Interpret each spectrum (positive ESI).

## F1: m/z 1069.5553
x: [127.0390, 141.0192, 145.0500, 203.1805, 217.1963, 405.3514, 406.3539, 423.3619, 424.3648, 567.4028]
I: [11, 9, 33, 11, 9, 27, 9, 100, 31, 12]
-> [M+H]+ of C54H84O21; probably Soyasaponin bg, CC1=C(O)C(=O)CC(OC2CC(C)(C)CC3C4=CCC5C6(C)CCC(OC7OC(C(=O)O)C(O)C(O)C7OC7OC(CO)C(O)C(O)C7OC7OC(C)C(O)C(O)C7O)C(C)(CO)C6CCC5(C)C4(C)CCC23C)O1 or a near isomer. (p = 0.71). Observed at 163 s.
Peak assignments: 423.3619: C30H47O+; 405.3514: C30H45+; 217.1963: C16H25+; 203.1805: C15H23+; 145.0500: C6H9O4+; 141.0192: C6H5O4+; 127.0390: C6H7O3+
Chance of each structure for C54H84O21 [M+H]+: Soyasaponin bg, CC1=C(O)C(=O)CC(OC2CC(C)(C)CC3C4=CCC5C6(C)CCC(OC7OC(C(=O)O)C(O)C(O)C7OC7OC(CO)C(O)C(O)C7OC7OC(C)C(O)C(O)C7O)C(C)(CO)C6CCC5(C)C4(C)CCC23C)O1: 71%; other: 29%

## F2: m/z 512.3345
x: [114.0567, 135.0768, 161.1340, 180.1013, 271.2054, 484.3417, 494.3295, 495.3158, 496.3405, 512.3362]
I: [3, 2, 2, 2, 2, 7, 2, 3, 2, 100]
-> Best ion formula, uncertain: C31H46NO5+. This scan alone may not settle the call. (p = 0.76). Observed at 165 s.
Peak assignments: 512.3362: C31H46NO5+ (precursor); 495.3158: C31H43O5+ (loss of NH3); 494.3295: C31H44NO4+ (loss of H2O); 484.3417: C30H46NO4+ (loss of CO); 271.2054: C19H27O+; 180.1013: C10H14NO2+; 161.1340: C12H17+; 114.0567: C5H8NO2+
Chance of each structure for C31H45NO5 [M+H]+: C=C1CC(O)C=CCC(C(C=CC2CC(C)=CCO2)OC)NC(=O)C=CCC2C=CCC(CC(C)C1)O2: 12%; COC(=O)CC1(C)C2C(=O)C(C)C3C(=O)C=C(C)CC3C2(C)CC2N3CC4CC(C)CC3(CCC21C)O4: 7%; C=C1CC(C)CC2CC=CC(CC=CC(=O)NC(C(O)C=CC3CC(C)=CCO3)CC3CC3C(O)C1)O2: 6%; other: 75%

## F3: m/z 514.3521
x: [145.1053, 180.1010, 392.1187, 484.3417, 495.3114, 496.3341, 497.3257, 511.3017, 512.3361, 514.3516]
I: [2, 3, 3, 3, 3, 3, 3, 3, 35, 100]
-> Best ion formula, uncertain: C31H48NO5+. This ion alone may not settle the call. Observed at 166 s.

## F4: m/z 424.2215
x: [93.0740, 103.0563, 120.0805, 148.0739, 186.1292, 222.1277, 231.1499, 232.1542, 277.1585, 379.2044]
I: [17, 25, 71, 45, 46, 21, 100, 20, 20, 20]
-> Ion C24H30N3O4+, likely [M+H]+ of C24H29N3O4; structure open. Likely class: Carboxylic acids and derivatives. This scan alone may not settle the call. (p = 0.73). Observed at 169 s.
Peak assignments: 379.2044: C23H27N2O3+ (loss of CH3NO); 231.1499: C14H19N2O+; 222.1277: C16H16N+; 186.1292: C13H16N+; 120.0805: C8H10N+; 103.0563: C8H7+

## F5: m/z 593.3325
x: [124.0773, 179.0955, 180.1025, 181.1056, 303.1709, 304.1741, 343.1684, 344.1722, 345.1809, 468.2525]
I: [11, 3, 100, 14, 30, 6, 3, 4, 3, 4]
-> Tentatively Urobilinogen, CCC1=C(C)C(Cc2[nH]c(Cc3[nH]c(CC4NC(=O)C(C)=C4CC)c(C)c3CCC(=O)O)c(CCC(=O)O)c2C)NC1=O (C33H44N4O6, [M+H]+). Likely class: Tetrapyrroles and derivatives. (p = 0.62). Observed at 170 s.
Peak assignments: 303.1709: C17H23N2O3+; 180.1025: C10H14NO2+; 124.0773: C7H10NO+
Chance of each structure for C33H44N4O6 [M+H]+: Urobilinogen, CCC1=C(C)C(Cc2[nH]c(Cc3[nH]c(CC4NC(=O)C(C)=C4CC)c(C)c3CCC(=O)O)c(CCC(=O)O)c2C)NC1=O: 62%; CCC1=C(C)C(Cc2[nH]c(Cc3[nH]c(CC4NC(=O)C(CC)=C4C)c(C)c3CCC(=O)O)c(CCC(=O)O)c2C)NC1=O: 6%; other: 32%

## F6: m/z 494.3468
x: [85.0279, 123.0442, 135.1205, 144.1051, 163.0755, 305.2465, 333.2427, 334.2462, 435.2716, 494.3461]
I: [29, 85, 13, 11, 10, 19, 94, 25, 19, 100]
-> Best ion formula, uncertain: C28H48NO6+. This scan alone may not settle the call. (p = 0.76). Observed at 171 s.
Peak assignments: 494.3461: C28H48NO6+ (precursor); 435.2716: C25H39O6+ (loss of C3H9N); 333.2427: C21H33O3+; 305.2465: C20H33O2+; 163.0755: C10H11O2+; 123.0442: C7H7O2+; 85.0279: C4H5O2+

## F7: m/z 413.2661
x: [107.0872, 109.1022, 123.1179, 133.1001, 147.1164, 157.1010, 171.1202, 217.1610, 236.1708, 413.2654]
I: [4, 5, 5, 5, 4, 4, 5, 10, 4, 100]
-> Ion C24H38NaO4+, likely [M+Na]+ of C24H38O4; structure open. This scan alone may not settle the call. (p = 0.77). Observed at 178 s.
Peak assignments: 413.2654: C24H38NaO4+ (precursor); 217.1610: C15H21O+; 123.1179: C9H15+; 109.1022: C8H13+; 107.0872: C8H11+
Chance of each structure for C24H38O4 [M+Na]+: Apocholic acid, CC(CCC(=O)O)C1CCC2=C3CCC4CC(O)CCC4(C)C3CC(O)C21C: 22%; 3beta,6beta-Dihydroxychol-4-en-24-oic Acid, CC(CCC(=O)O)C1CCC2C3CC(O)C4=CC(O)CCC4(C)C3CCC12C: 5%; 3beta,7alpha-Dihydroxychol-4-en-24-oic Acid, CC(CCC(=O)O)C1CCC2C3C(O)CC4=CC(O)CCC4(C)C3CCC12C: 3%; other: 70%

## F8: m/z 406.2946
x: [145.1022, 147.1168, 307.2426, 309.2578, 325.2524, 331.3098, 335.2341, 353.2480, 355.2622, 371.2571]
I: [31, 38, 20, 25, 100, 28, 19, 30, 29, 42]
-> Ion C24H40NO4+, likely [M+NH4]+ of C24H36O4; structure open. Likely class: Steroids and steroid derivatives. (p = 0.84). Observed at 183 s.
Peak assignments: 371.2571: C24H35O3+ (loss of H2O + NH3); 353.2480: C24H33O2+ (loss of 2 H2O + NH3); 335.2341: C24H31O+ (loss of H9NO3); 325.2524: C23H33O+ (loss of CH7NO3); 309.2578: C23H33+ (loss of CH7NO4); 307.2426: C23H31+ (loss of CH9NO4); 147.1168: C11H15+; 145.1022: C11H13+
Chance of each structure: 3,12-Diketocholanic acid, CC(CCC(=O)O)C1CCC2C3CCC4CC(=O)CCC4(C)C3CC(=O)C12C as [M+NH4]+: 49%; CC(CCC(N)=O)C1CCC2C3C(O)CC4CC(O)CCC4(C)C3CC(=O)C12C as [M+H]+: 4%; 7,12-Dioxo-5beta-cholan-24-oic acid, CC(CCC(=O)O)C1CCC2C3C(=O)CC4CCCCC4(C)C3CC(=O)C12C as [M+NH4]+: 3%; other: 44%

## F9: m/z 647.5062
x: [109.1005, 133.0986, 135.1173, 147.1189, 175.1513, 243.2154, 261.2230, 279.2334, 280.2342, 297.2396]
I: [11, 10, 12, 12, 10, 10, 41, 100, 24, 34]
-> Best ion formula, uncertain: C36H71O9+. This scan alone may not settle the call. (p = 0.78). Observed at 189 s.
Peak assignments: 279.2334: C18H31O2+; 261.2230: C18H29O+; 147.1189: C11H15+; 135.1173: C10H15+; 109.1005: C8H13+
Chance of each structure for C36H70O9 [M+H]+: O=C(O)CCCCCCCC(O)C(O)CCCCCCCCOC(=O)CCCCCCCC(O)C(O)CCCCCCCCO: 10%; 1-(O-glucopyranosyl)-27-keto-(1,3R,29R)-triacontanetriol, CC(O)CC(=O)CCCCCCCCCCCCCCCCCCCCCCCC(O)CCOC1OC(CO)C(O)C(O)C1O: 3%; other: 87%

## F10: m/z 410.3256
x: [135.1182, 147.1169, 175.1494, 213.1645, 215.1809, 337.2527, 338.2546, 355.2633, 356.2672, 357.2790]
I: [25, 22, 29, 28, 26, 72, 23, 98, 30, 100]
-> [M+NH4]+ of C24H40O4; probably Deoxycholic acid, CC(CCC(=O)O)C1CCC2C3CCC4CC(O)CCC4(C)C3CC(O)C12C or a near isomer. Likely class: Steroids and steroid derivatives. (p = 0.89). Observed at 197 s.
Peak assignments: 357.2790: C24H37O2+ (loss of 2 H2O + NH3); 215.1809: C16H23+; 213.1645: C16H21+; 175.1494: C13H19+; 147.1169: C11H15+; 135.1182: C10H15+
Chance of each structure for C24H40O4 [M+NH4]+: Deoxycholic acid, CC(CCC(=O)O)C1CCC2C3CCC4CC(O)CCC4(C)C3CC(O)C12C: 15%; Hyodeoxycholic acid, CC(CCC(=O)O)C1CCC2C3CC(O)C4CC(O)CCC4(C)C3CCC12C: 11%; ChenoDeoxyCholic acid, CC(CCC(=O)O)C1CCC2C3C(O)CC4CC(O)CCC4(C)C3CCC12C: 7%; CC1CCC2(C)C(C1)CC(O)C1C3CCC(C(C)CCC(=O)O)C3C(O)CC12: 6%; CC(CCC(=O)O)C1CCC2C3CCC4CC(O)CCC4(C)C3C(O)CC12C: 4%; other: 57%

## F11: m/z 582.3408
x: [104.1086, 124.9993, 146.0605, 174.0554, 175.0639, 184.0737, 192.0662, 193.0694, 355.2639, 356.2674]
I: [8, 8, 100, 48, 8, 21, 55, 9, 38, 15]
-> Ion C34H48NO7+, likely [M+H]+ of C34H47NO7; structure open. This scan alone may not settle the call. (p = 0.85). Observed at 198 s.
Peak assignments: 355.2639: C24H35O2+; 192.0662: C10H10NO3+; 174.0554: C10H8NO2+; 146.0605: C9H8NO+; 104.1086: C5H14NO+
Chance of each structure for C34H47NO7 [M+H]+: CC(CCC(=O)O)C1CCC2C3C(O)CC4CC(OC(=O)CC5C(=O)Nc6ccccc65)CCC4(C)C3CC(O)C12C (in silico): 15%; other: 85%

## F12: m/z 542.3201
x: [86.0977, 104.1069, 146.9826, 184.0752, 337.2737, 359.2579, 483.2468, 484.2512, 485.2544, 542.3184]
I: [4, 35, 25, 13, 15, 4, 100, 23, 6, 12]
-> Ion C26H50NNaO7P+, likely [M+Na]+ of C26H50NO7P; structure open. Likely class: Glycerophospholipids. (p = 0.97). Observed at 201 s.
Peak assignments: 483.2468: C23H41NaO7P+ (loss of C3H9N); 146.9826: C2H5NaO4P+; 104.1069: C5H14NO+

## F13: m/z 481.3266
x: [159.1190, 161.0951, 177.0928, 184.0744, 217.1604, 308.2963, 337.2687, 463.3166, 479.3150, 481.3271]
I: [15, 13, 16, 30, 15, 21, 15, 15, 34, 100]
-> Precursor loses H2O to 463.3166. Observed at 207 s.

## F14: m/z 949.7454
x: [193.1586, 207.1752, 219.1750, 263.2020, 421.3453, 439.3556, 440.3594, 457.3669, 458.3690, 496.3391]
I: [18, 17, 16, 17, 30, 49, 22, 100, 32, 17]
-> Best ion formula, uncertain: C60H101O8+. (p = 0.75). Observed at 213 s.
Peak assignments: 457.3669: C30H49O3+; 439.3556: C30H47O2+; 421.3453: C30H45O+; 263.2020: C17H27O2+; 219.1750: C15H23O+; 207.1752: C14H23O+; 193.1586: C13H21O+

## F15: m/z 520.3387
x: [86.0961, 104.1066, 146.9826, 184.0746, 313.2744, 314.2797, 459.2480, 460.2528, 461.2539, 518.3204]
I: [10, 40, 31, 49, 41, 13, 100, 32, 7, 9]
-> Ion formula C26H51NO7P+; adduct and structure open. Much of the strong signal is not assigned to this ion. Observed at 213 s.

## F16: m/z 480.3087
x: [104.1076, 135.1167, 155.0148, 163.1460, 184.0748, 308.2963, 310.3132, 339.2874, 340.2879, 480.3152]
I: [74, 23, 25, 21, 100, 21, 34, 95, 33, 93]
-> Best ion formula, uncertain: C23H47NO7P+. Likely class: Glycerophospholipids. (p = 0.89). Observed at 222 s.
Peak assignments: 480.3152: C23H47NO7P+ (precursor); 339.2874: C21H39O3+; 310.3132: C20H40NO+; 308.2963: C20H38NO+; 135.1167: C10H15+; 104.1076: C5H14NO+

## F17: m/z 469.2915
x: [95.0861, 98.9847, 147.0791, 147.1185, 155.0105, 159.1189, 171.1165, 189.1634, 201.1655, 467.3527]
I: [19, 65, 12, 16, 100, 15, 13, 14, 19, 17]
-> A weak lead: LPG O-16:1, C22H45O8P, [M+H]+. This scan alone may not settle the call. (p = 0.59). Observed at 225 s.
Peak assignments: 201.1655: C15H21+; 189.1634: C14H21+; 171.1165: C13H15+; 159.1189: C12H15+; 155.0105: C3H8O5P+; 147.1185: C11H15+; 147.0791: C10H11O+; 98.9847: H4O4P+; 95.0861: C7H11+

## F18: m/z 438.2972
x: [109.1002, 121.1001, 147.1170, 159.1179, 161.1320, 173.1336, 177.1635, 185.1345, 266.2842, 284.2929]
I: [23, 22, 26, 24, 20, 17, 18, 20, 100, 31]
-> A weak lead: LPE O-16:1, C21H44NO6P, [M+H]+. This scan alone may not settle the call. (p = 0.69). Observed at 225 s.
Peak assignments: 284.2929: C18H38NO+; 266.2842: C18H36N+; 185.1345: C14H17+; 177.1635: C13H21+; 173.1336: C13H17+; 161.1320: C12H17+; 159.1179: C12H15+; 147.1170: C11H15+; 121.1001: C9H13+; 109.1002: C8H13+

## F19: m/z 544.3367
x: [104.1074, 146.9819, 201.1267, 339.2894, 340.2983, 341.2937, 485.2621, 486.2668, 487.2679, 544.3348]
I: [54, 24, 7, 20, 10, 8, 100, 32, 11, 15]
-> Best ion formula, uncertain: C26H52NNaO7P+. Likely class: Glycerophospholipids. (p = 0.59). Observed at 226 s.
Peak assignments: 544.3348: C26H52NNaO7P+ (precursor); 485.2621: C23H43NaO7P+ (loss of C3H9N); 146.9819: C2H5NaO4P+; 104.1074: C5H14NO+

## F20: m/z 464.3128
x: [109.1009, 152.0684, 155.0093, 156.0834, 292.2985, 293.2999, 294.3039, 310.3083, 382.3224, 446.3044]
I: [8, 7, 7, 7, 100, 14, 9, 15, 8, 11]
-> Ion formula C23H47NO6P+; adduct and structure open. (p = 0.96). Observed at 235 s.
Peak assignments: 446.3044: C23H45NO5P+ (loss of H2O); 310.3083: C20H40NO+; 292.2985: C20H38N+; 155.0093: C3H8O5P+; 109.1009: C8H13+

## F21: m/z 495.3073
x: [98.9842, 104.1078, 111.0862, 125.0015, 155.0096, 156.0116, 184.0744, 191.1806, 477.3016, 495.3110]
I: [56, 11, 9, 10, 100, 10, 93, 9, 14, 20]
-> Precursor loses H2O to 477.3016. Fragments with one fitting formula: 104.1078 C5H14NO+. Observed at 235 s.

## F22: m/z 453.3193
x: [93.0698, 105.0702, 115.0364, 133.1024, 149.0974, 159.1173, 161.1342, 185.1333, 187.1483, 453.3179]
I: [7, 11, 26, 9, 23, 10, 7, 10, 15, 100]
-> Not annotated. Observed at 236 s.

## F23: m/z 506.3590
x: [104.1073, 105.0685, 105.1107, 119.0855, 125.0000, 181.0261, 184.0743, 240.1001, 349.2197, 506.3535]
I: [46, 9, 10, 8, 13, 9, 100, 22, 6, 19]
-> Ion C26H53NO6P+, likely [M+H]+ of C26H52NO6P; structure open. Likely class: Glycerophospholipids. (p = 0.80). Observed at 237 s.
Peak assignments: 181.0261: C5H10O5P+; 125.0000: C2H6O4P+; 119.0855: C9H11+; 105.0685: C8H9+; 104.1073: C5H14NO+

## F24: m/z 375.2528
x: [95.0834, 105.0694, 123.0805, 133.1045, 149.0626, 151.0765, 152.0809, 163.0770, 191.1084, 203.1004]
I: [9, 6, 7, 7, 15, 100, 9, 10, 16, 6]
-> Best ion formula, uncertain: C23H35O4+. (p = 0.72). Observed at 238 s.
Peak assignments: 191.1084: C12H15O2+; 163.0770: C10H11O2+; 151.0765: C9H11O2+; 123.0805: C8H11O+; 105.0694: C8H9+

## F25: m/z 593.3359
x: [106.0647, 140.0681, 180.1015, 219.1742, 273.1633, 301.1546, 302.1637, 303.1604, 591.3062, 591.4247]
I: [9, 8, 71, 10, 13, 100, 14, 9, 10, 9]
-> Best ion formula, uncertain: C33H45N4O6+. Likely class: Tetrapyrroles and derivatives. (p = 0.58). Observed at 245 s.
Peak assignments: 219.1742: C15H23O+; 180.1015: C10H14NO2+; 106.0647: C7H8N+
Chance of each structure for C33H44N4O6 [M+H]+: Urobilinogen, CCC1=C(C)C(Cc2[nH]c(Cc3[nH]c(CC4NC(=O)C(C)=C4CC)c(C)c3CCC(=O)O)c(CCC(=O)O)c2C)NC1=O: 47%; other: 53%

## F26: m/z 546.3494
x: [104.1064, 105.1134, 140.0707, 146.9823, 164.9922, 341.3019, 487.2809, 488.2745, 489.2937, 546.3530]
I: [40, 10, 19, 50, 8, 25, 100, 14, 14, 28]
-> Best ion formula, uncertain: C26H54NNaO7P+. Likely class: Glycerophospholipids. (p = 0.84). Observed at 256 s.
Peak assignments: 546.3530: C26H54NNaO7P+ (precursor); 489.2937: C23H47NaO7P+ (loss of C3H7N); 488.2745: C22H44NNaO7P+ (loss of C4H10); 487.2809: C23H45NaO7P+ (loss of C3H9N); 164.9922: C2H7NaO5P+; 146.9823: C2H5NaO4P+; 140.0707: C7H10NO2+; 104.1064: C5H14NO+

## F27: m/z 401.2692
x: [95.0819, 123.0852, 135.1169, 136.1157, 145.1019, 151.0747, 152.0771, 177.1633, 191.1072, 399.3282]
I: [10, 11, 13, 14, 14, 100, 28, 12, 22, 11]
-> Best ion formula, uncertain: C23H38NaO4+. This ion alone may not settle the call. (p = 0.71). Observed at 259 s.
Peak assignments: 191.1072: C12H15O2+; 145.1019: C11H13+; 135.1169: C10H15+

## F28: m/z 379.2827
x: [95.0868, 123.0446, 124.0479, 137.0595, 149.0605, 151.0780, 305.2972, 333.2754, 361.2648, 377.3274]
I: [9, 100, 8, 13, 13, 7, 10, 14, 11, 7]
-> Ion C23H39O4+, likely [M+H]+ of C23H38O4; structure open. (p = 0.73). Observed at 261 s.
Peak assignments: 149.0605: C9H9O2+; 137.0595: C8H9O2+; 123.0446: C7H7O2+; 95.0868: C7H11+

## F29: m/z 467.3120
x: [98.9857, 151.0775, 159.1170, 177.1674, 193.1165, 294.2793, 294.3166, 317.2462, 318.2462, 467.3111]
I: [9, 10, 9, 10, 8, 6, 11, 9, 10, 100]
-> Best ion formula, uncertain: C28H44NaO4+. This ion alone may not settle the call. Observed at 261 s.

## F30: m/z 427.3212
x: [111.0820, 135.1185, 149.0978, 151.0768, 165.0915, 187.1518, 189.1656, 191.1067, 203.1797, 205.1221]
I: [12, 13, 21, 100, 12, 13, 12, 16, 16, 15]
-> Ion formula C28H43O3+; adduct and structure open. This scan alone may not settle the call. (p = 0.95). Observed at 264 s.
Peak assignments: 205.1221: C13H17O2+; 203.1797: C15H23+; 191.1067: C12H15O2+; 189.1656: C14H21+; 165.0915: C10H13O2+; 151.0768: C9H11O2+; 149.0978: C10H13O+; 135.1185: C10H15+; 111.0820: C7H11O+
Chance of each structure for C28H42O3 [M+H]+: 13'-Hydroxy-gamma-tocotrienol, CC(=CCCC(C)=CCCC(C)=CCCC1(C)CCc2cc(O)c(C)c(C)c2O1)CO: 28%; other: 72%

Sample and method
Organism or sample type: Mus musculus
Instrument: impact
Material: feces
Genotype: ApoE knockout
Data set: ApoE-Knockout Mice Hypoxia Antibiotics
